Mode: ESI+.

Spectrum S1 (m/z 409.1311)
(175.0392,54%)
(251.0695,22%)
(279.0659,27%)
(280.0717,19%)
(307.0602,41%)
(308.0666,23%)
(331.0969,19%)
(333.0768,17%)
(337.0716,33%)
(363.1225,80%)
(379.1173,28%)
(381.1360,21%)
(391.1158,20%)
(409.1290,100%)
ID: Best ion formula, uncertain: C23H21O7+. Observed at 198 s.
Fragment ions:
175.0392 = C10H7O3+
251.0695 = C16H11O3+
279.0659 = C17H11O4+
307.0602 = C18H11O5+
331.0969 = C21H15O4+ (loss of C2H6O3)
333.0768 = C20H13O5+ (loss of C3H8O2)
337.0716 = C19H13O6+ (loss of C4H8O)
363.1225 = C22H19O5+ (loss of CH2O2)
379.1173 = C22H19O6+ (loss of CH2O)
381.1360 = C22H21O6+ (loss of CO)
391.1158 = C23H19O6+ (loss of H2O)
409.1290 = C23H21O7+ (precursor)

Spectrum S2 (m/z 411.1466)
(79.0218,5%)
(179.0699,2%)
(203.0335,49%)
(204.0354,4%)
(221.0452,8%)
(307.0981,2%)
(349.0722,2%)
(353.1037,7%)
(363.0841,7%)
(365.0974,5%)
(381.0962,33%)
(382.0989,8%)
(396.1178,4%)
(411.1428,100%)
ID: Ion C23H23O7+, likely [M+H]+ of C23H22O7; structure open. Likely class: Isoflavonoids. Observed at 241 s.
Structure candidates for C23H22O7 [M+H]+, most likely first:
Toxicarolisoflavone, COc1cc(OC)c(-c2coc3c4c(cc(O)c3c2=O)OC(C)(C)C=C4)cc1OC 0.42
Usararotenoid C, COc1ccc2c(c1CC=C(C)C)OC1COc3cc4c(cc3C1(O)C2=O)OCO4 0.11
COc1cc(OC)c(-c2coc3cc4c(c(O)c3c2=O)C=CC(C)(C)O4)cc1OC 0.08
none of these 0.39
Fragment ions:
179.0699 = C10H11O3+
203.0335 = C11H7O4+
221.0452 = C11H9O5+
307.0981 = C19H15O4+
349.0722 = C20H13O6+ (loss of C3H10O)
353.1037 = C20H17O6+ (loss of C3H6O)
363.0841 = C21H15O6+ (loss of C2H8O)
381.0962 = C21H17O7+ (loss of C2H6)
411.1428 = C23H23O7+ (precursor)

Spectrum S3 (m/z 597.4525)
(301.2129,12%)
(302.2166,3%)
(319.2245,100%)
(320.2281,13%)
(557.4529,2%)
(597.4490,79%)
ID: Best ion formula, uncertain: C36H62NaO5+. Observed at 318 s.
Structure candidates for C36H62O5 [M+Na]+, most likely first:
CCC=CCC=CCC(O)CCCCCCCCC(=O)OC(CC=CCC=CCC)CCCCCCCCC(=O)O 0.10
CCC=CCCC(O)CC=CCCCCCCCC(=O)OC(CC=CCCCCCCCC(=O)O)CCC=CCC 0.05
none of these 0.85

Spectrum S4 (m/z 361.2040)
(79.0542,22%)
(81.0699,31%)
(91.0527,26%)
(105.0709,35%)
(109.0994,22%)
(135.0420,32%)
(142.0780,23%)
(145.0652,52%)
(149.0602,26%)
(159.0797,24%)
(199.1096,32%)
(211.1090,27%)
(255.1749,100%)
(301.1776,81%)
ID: Ion C21H29O5+, likely [M+H]+ of C21H28O5; structure open. Observed at 231 s.
Fragment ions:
79.0542 = C6H7+
81.0699 = C6H9+
91.0527 = C7H7+
105.0709 = C8H9+
109.0994 = C8H13+
145.0652 = C10H9O+
149.0602 = C9H9O2+
159.0797 = C11H11O+
199.1096 = C14H15O+
255.1749 = C18H23O+
301.1776 = C19H25O3+ (loss of C2H4O2)

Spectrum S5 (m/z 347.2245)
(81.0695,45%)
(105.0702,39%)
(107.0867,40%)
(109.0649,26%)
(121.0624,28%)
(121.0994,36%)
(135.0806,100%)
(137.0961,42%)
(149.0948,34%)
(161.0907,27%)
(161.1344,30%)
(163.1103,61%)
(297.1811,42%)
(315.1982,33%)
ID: Best ion formula, uncertain: C21H31O4+. Observed at 217 s.
Fragment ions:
81.0695 = C6H9+
105.0702 = C8H9+
107.0867 = C8H11+
109.0649 = C7H9O+
121.0994 = C9H13+
135.0806 = C9H11O+
137.0961 = C9H13O+
149.0948 = C10H13O+
161.1344 = C12H17+
163.1103 = C11H15O+
315.1982 = C20H27O3+ (loss of CH4O)

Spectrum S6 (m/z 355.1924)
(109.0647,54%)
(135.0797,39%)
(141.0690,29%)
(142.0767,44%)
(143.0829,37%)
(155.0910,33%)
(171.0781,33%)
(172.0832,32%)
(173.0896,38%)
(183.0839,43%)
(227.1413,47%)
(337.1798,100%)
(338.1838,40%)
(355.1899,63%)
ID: Best ion formula, uncertain: C22H27O4+. May be an in-source fragment. Some main peaks are unassigned, so the spectrum may be mixed. Observed at 163 s.

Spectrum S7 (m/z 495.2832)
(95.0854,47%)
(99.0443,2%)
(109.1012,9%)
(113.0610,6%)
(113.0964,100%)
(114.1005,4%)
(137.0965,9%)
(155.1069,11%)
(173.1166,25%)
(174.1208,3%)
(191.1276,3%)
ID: Tentatively CCC(C)C(CC(O)CC(=O)O)OC(=O)CC(O)CC(OC1OC(CO)C(O)C1O)C(C)CC or a related isomer (C23H42O11, [M+H]+). Observed at 162 s.
Structure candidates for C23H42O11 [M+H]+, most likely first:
CCC(C)C(CC(O)CC(=O)O)OC(=O)CC(O)CC(OC1OC(CO)C(O)C1O)C(C)CC 0.37
none of these 0.63
Fragment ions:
95.0854 = C7H11+
109.1012 = C8H13+
113.0610 = C6H9O2+
113.0964 = C7H13O+
137.0965 = C9H13O+
155.1069 = C9H15O2+
173.1166 = C9H17O3+

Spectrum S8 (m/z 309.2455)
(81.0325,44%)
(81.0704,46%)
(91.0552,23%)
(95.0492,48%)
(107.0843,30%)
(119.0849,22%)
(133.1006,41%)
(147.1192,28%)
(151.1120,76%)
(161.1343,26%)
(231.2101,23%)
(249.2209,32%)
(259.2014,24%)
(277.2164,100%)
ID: Best ion formula, uncertain: C19H33O3+. Observed at 267 s.
Fragment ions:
81.0325 = C5H5O+
81.0704 = C6H9+
91.0552 = C7H7+
95.0492 = C6H7O+
107.0843 = C8H11+
119.0849 = C9H11+
133.1006 = C10H13+
151.1120 = C10H15O+
161.1343 = C12H17+
231.2101 = C17H27+ (loss of C2H6O3)
249.2209 = C17H29O+ (loss of C2H4O2)
277.2164 = C18H29O2+ (loss of CH4O)

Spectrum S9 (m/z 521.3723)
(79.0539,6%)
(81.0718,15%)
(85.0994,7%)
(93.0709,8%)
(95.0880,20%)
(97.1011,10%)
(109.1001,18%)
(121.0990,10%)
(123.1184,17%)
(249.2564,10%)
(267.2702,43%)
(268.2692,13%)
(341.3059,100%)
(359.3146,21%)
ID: A weak lead: MGMG 18:0, C27H52O9, [M+H]+. Observed at 244 s.
Fragment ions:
79.0539 = C6H7+
81.0718 = C6H9+
85.0994 = C6H13+
93.0709 = C7H9+
97.1011 = C7H13+
109.1001 = C8H13+
123.1184 = C9H15+
249.2564 = C18H33+
267.2702 = C18H35O+
341.3059 = C21H41O3+
359.3146 = C21H43O4+

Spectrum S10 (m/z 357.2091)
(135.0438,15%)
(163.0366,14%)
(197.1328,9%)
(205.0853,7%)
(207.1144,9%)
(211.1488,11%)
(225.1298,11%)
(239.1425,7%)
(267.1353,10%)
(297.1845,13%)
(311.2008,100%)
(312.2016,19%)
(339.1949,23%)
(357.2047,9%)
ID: Ion C22H29O4+, likely [M+H]+ of C22H28O4; structure open. Observed at 233 s.
Fragment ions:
135.0438 = C8H7O2+
197.1328 = C15H17+
205.0853 = C12H13O3+
211.1488 = C16H19+
225.1298 = C16H17O+
239.1425 = C17H19O+
267.1353 = C18H19O2+ (loss of C4H10O2)
297.1845 = C20H25O2+ (loss of C2H4O2)
311.2008 = C21H27O2+ (loss of CH2O2)
339.1949 = C22H27O3+ (loss of H2O)
357.2047 = C22H29O4+ (precursor)

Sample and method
Instrument: Maxis II HD Bruker q-TOF
Sample: run type: standard
Data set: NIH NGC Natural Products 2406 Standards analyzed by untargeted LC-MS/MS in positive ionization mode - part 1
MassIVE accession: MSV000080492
